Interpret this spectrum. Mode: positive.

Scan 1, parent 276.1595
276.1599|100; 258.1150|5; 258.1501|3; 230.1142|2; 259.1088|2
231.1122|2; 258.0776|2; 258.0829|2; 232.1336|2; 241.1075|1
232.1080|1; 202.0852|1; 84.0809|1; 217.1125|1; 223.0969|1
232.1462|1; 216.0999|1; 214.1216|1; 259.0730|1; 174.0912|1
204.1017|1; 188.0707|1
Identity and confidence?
Tentative composition C16H22NO3+. It comes off at 2.7 min.

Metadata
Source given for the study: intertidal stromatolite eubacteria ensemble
MS platform: Q Exactive
Study design: Dissolved organic matter in water from an intertidal stromatolite barrage pool was profiled at ten flagged sites over two days. The data pair with extracts of stromatolite substrate cores from the same site. Site S9 is marine water.
Sample: setting: stromatolite barrage pool; method: C18 reverse phase, positive ESI, Q Exactive; site: S5; material: pool water (dissolved organic matter); extract: methanol (100%)
Title: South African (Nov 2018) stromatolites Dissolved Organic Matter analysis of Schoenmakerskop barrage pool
